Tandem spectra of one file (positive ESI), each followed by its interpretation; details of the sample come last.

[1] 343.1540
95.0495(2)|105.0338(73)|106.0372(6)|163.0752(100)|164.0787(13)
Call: Tentatively Di(propylene glycol) dibenzoate, CC(COCC(C)OC(=O)c1ccccc1)OC(=O)c1ccccc1 (C20H22O5, [M+H]+). Class: Benzene and substituted derivatives. This scan alone may not settle the call. Observed at 5.4 min.
Candidates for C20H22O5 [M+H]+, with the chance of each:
- Di(propylene glycol) dibenzoate, CC(COCC(C)OC(=O)c1ccccc1)OC(=O)c1ccccc1, p=0.64
- 2-(2-benzoyloxypropoxy)propyl benzoate, CC(COC(=O)c1ccccc1)OCC(C)OC(=O)c1ccccc1, p=0.08
- 3-(3-benzoyloxypropoxy)propyl benzoate, O=C(OCCCOCCCOC(=O)c1ccccc1)c1ccccc1, p=0.07
- 2-(1-benzoyloxypropan-2-yloxy)propyl benzoate, CC(COC(=O)c1ccccc1)OC(C)COC(=O)c1ccccc1, p=0.07
- other, p=0.14
Peak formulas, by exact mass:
- 105.0338: C7H5O+
- 163.0752: C10H11O2+

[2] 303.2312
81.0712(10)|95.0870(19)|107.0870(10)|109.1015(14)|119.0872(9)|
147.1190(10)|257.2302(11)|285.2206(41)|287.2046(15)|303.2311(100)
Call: Small ions: 109.1015 C8H13+. Formula: undetermined. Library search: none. Observed at 5.4 min.

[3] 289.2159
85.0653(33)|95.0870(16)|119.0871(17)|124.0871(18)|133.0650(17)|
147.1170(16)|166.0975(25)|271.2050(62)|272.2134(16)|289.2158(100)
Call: Ion formula C19H29O2+; adduct and structure open. Observed at 5.4 min.

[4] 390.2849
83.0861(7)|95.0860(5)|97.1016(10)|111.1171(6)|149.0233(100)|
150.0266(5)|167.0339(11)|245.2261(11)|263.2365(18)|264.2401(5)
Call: Small ions: 111.1171 C8H15+, 97.1016 C7H13+, 83.0861 C6H11+. Formula: undetermined. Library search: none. Observed at 5.4 min.

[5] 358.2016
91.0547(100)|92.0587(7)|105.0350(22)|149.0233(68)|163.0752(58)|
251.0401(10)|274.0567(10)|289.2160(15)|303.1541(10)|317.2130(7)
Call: Ion formula probably C21H28NO4+. Observed at 5.4 min.
Peak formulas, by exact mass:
- 91.0547: C7H7+
- 149.0233: C8H5O3+
- 163.0752: C10H11O2+

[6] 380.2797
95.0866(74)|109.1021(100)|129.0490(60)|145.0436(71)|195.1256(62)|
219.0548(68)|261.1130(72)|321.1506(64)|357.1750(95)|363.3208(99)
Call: Ion formula probably C22H38NO4+. Some main peaks are unassigned, so the spectrum may be mixed. Observed at 5.4 min.

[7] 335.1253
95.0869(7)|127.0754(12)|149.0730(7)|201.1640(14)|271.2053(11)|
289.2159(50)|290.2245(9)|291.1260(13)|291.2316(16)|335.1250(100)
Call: Ion formula C19H20NaO4+; adduct and structure open. This ion alone may not settle the call. Observed at 5.4 min.

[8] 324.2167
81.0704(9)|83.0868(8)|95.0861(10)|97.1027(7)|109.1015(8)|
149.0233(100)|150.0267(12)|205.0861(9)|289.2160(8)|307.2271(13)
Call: Ion C18H30NO4+, likely [M+NH4]+ of C18H26O4; structure open. Class: Benzene and substituted derivatives. This scan alone may not settle the call. Observed at 5.4 min.
Candidates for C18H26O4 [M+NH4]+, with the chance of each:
- Dipentyl phthalate, CCCCCOC(=O)c1ccccc1C(=O)OCCCCC, p=0.05
- 1-O-butyl 2-O-hexyl benzene-1,2-dicarboxylate, CCCCCCOC(=O)c1ccccc1C(=O)OCCCC, p=0.05
- CCCCOC(=O)c1ccccc1C(=O)OCC(CC)CC, p=0.03
- other, p=0.87
Peak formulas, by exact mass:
- 81.0704: C6H9+
- 83.0868: C6H11+
- 95.0861: C7H11+
- 109.1015: C8H13+
- 149.0233: C8H5O3+

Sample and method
Acquired on: Q Exactive
Study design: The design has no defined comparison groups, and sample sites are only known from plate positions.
Method: Q Exactive, data-dependent MS/MS
Run type: blank
Project: Wide MS Course Human Habitat Group 1
